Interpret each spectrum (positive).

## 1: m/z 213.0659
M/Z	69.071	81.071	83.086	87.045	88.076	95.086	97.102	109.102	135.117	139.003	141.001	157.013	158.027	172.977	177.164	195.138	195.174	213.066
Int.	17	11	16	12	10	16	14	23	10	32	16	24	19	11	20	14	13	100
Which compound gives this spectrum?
By mass alone: 88.076 C4H10NO+, 87.045 C4H7O2+, 81.071 C6H9+. No confident formula. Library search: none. Retention time: 1511 s.

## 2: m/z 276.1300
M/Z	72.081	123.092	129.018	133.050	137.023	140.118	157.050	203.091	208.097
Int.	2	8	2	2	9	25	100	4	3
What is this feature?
By mass alone: 140.118 C7H14N3+. No confident formula. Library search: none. Retention time: 1549 s.

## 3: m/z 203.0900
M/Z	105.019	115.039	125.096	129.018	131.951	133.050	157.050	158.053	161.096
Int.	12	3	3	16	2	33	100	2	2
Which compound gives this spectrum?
Precursor loses C2H6O to 157.050. By mass alone: 105.019 C3H5O4+. No confident formula. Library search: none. Retention time: 1552 s.

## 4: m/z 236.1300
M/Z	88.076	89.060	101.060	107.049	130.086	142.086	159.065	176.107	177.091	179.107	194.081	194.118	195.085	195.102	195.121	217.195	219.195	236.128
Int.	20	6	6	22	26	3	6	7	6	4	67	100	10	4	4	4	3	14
label	C4H10NO+	-	C5H9O2+	C7H7O+	C6H12NO2+	-	-	C11H14NO+ (C2H4O2 lost)	C11H13O2+ (C2H5NO lost)	C11H15O2+ (C2H3NO lost)	C10H12NO3+ (C3H6 lost)	C11H16NO2+ (C2H2O lost)	-	-	-	-	-	C13H18NO3+ (precursor)
Annotation?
C13H18NO3+; most likely C13H17NO3 as [M+H]+. No structure assigned. Retention time: 1564 s.

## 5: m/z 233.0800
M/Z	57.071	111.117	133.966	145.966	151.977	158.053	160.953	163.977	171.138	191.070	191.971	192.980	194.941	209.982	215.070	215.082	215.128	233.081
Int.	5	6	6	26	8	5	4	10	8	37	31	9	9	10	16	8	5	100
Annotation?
Best ion formula, uncertain: C13H13O4+. Retention time: 1566 s.

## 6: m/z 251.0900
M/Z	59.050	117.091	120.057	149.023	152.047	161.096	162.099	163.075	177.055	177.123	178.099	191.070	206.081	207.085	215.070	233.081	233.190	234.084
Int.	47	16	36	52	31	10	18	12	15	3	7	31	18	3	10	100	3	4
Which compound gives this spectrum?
Precursor loses H2O to 233.081, C2H4O2 to 191.070. Tentative formulas, best first: C7H16N4O4P+ 0.57. If right, neutral C7H15N4O4P, [M+H]+. Under C7H16N4O4P+: assigned ions: 233.081 C7H14N4O3P+, 59.050 C3H7O+. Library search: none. Retention time: 1574 s.

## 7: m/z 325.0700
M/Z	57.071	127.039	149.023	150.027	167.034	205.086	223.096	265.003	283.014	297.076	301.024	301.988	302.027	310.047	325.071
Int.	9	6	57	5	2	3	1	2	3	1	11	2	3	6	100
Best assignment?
By mass alone: 127.039 C6H7O3+, 57.071 C4H9+. Tentative formulas, best first: C18H13O6+ 0.37. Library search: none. Retention time: 1595 s.

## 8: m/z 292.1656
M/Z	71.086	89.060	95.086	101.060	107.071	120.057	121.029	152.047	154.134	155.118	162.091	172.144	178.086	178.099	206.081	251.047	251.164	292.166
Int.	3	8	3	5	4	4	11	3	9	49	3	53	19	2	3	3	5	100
label	C5H11+	-	C7H11+	C5H9O2+	C4H11O3+	-	C7H5O2+	-	C8H16N3+	C8H15N2O+	C10H12NO+	C8H18N3O+	C10H12NO2+	C9H12N3O+	C11H12NO3+ (C4H10N2 lost)	-	-	C15H22N3O3+ (precursor)
What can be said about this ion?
Best ion formula, uncertain: C15H22N3O3+. Retention time: 1595 s.

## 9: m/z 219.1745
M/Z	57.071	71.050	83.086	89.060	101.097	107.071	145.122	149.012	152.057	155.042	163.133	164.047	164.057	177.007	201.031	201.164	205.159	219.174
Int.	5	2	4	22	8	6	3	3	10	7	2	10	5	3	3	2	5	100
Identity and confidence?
Best ion formula, uncertain: C15H23O+. Retention time: 1605 s.

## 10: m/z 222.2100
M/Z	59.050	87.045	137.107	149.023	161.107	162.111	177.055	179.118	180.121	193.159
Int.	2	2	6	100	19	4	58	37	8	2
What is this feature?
No confident formula. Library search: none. Retention time: 1615 s.

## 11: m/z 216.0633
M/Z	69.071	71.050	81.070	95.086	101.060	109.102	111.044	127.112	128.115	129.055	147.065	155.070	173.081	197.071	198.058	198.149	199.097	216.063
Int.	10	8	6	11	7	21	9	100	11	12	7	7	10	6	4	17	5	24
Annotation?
By mass alone: 111.044 C6H7O2+, 101.060 C5H9O2+, 81.070 C6H9+, 71.050 C4H7O+, 69.071 C5H9+. No confident formula. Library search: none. Retention time: 1617 s.

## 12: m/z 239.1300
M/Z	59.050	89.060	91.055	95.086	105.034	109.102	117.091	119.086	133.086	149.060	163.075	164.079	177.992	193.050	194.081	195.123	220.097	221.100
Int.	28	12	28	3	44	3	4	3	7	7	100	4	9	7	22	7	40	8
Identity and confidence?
By mass alone: 91.055 C7H7+, 89.060 C4H9O2+, 59.050 C3H7O+. Commonly read as 91.055 (benzyl or tropylium), though other structures fit. No confident formula. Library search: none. Retention time: 1620 s.

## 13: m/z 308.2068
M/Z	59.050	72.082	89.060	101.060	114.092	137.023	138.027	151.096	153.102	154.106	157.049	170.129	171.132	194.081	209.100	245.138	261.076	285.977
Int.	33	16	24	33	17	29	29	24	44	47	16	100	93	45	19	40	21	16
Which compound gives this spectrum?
By mass alone: 170.129 C8H16N3O+, 114.092 C6H12NO+, 101.060 C5H9O2+, 89.060 C4H9O2+, 72.082 C4H10N+, 59.050 C3H7O+. Commonly read as 89.060 (polyethylene glycol unit), though other structures fit. No confident formula. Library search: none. Retention time: 1623 s.

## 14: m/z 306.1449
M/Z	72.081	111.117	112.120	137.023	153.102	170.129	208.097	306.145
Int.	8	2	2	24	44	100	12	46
label	C4H10N+	-	-	C7H5O3+	C8H13N2O+	C8H16N3O+	C11H14NO3+ (C4H6N2O lost)	C15H20N3O4+ (precursor)
What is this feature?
C15H20N3O4+; most likely C15H19N3O4 as [M+H]+. No structure assigned. Retention time: 1638 s.

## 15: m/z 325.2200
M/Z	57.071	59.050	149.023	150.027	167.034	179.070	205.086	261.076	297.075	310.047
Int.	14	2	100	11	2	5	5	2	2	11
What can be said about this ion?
C18H30NO4+; most likely C18H26O4 as [M+NH4]+. No structure assigned. The selected precursor is its M+1 isotope peak. Retention time: 1639 s.

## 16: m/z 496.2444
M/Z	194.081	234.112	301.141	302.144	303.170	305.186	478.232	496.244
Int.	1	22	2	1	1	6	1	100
label	-	C13H16NO3+	C13H21N2O6+	-	-	C17H25N2O3+	-	C27H34N3O6+ (precursor)
Best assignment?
Best ion formula, uncertain: C27H34N3O6+. Retention time: 1644 s.

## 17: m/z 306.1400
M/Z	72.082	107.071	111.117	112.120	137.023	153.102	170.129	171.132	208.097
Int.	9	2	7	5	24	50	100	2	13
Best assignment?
By mass alone: 72.082 C4H10N+. No confident formula. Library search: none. Retention time: 1654 s.

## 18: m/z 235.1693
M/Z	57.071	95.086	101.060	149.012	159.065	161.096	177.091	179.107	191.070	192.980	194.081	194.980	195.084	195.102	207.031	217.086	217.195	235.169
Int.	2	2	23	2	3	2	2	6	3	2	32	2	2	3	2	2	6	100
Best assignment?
C15H23O2+; most likely C15H22O2 as [M+H]+. No structure assigned. Retention time: 1667 s.

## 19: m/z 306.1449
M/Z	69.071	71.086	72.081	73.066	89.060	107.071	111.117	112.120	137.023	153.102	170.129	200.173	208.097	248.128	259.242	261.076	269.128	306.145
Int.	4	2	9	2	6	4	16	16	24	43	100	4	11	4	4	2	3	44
label	-	-	C4H10N+	-	-	C4H11O3+	C8H15+	-	C7H5O3+	C8H13N2O+	C8H16N3O+	-	C11H14NO3+ (C4H6N2O lost)	-	-	-	-	C15H20N3O4+ (precursor)
Best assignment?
C15H20N3O4+; most likely C15H19N3O4 as [M+H]+. No structure assigned. Retention time: 1670 s.

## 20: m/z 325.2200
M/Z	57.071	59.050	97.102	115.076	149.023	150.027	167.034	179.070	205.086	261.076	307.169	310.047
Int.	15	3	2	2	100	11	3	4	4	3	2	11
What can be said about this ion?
Tentatively Dipentyl phthalate, CCCCCOC(=O)c1ccccc1C(=O)OCCCCC or a related isomer (C18H26O4, [M+NH4]+). The selected precursor is its M+1 isotope peak. Retention time: 1688 s.

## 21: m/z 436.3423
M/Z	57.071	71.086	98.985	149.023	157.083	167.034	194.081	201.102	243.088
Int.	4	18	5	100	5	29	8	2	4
label	C4H9+	C5H11+	-	C8H5O3+	-	C8H7O4+	C10H12NO3+	-	-
Annotation?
C26H46NO4+; most likely C26H42O4 as [M+NH4]+. No structure assigned. Retention time: 1695 s.
Chance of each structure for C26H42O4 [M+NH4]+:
- 11% Dinonyl phthalate, CCCCCCCCCOC(=O)c1ccccc1C(=O)OCCCCCCCCC
- 5% Octyl decyl phthalate, CCCCCCCCCCOC(=O)c1ccccc1C(=O)OCCCCCCCC
- 4% 1-O-heptyl 2-O-undecyl benzene-1,2-dicarboxylate, CCCCCCCCCCCOC(=O)c1ccccc1C(=O)OCCCCCCC
- 3% bis(2-ethylheptyl) benzene-1,2-dicarboxylate, CCCCCC(CC)COC(=O)c1ccccc1C(=O)OCC(CC)CCCCC
- 77% not listed

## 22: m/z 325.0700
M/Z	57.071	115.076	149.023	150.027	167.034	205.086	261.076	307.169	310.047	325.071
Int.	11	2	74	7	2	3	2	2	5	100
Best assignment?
By mass alone: 57.071 C4H9+. Tentative formulas, best first: C18H13O6+ 0.68; C12H14N4O5P+ 0.14. If right, neutral C18H12O6, [M+H]+. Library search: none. Retention time: 1695 s.

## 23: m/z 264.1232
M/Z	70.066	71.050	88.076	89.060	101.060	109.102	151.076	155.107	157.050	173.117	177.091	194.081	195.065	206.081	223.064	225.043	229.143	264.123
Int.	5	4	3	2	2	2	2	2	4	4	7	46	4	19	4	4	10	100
label	C4H8N+	C4H7O+	C4H10NO+	-	C5H9O2+	C8H13+	C9H11O2+	C9H15O2+	C7H9O4+	-	C11H13O2+ (C3H5NO2 lost)	C10H12NO3+ (C4H6O lost)	C10H11O4+ (C4H7N lost)	C11H12NO3+ (C3H6O lost)	-	-	-	C14H18NO4+ (precursor)
What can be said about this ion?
C14H18NO4+; most likely C14H17NO4 as [M+H]+. No structure assigned. Retention time: 1709 s.

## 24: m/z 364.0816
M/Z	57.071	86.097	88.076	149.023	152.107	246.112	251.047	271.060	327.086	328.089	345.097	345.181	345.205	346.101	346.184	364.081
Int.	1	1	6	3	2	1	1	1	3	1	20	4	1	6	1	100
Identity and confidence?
By mass alone: 88.076 C4H10NO+, 57.071 C4H9+. No confident formula. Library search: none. Retention time: 1711 s.

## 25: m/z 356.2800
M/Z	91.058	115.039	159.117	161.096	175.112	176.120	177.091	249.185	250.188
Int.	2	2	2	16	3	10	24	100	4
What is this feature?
C20H38NO4+; most likely C20H34O4 as [M+NH4]+. No structure assigned. Much of the strong signal is not assigned to this ion. Retention time: 1712 s.

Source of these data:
Organism or sample type: Aspergillus nidulans
MS platform: Q Exactive
Preparation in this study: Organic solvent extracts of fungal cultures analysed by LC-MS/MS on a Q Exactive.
Strain: FGSC A4
Extract: organic solvent extract
Genotype: wild type
Title: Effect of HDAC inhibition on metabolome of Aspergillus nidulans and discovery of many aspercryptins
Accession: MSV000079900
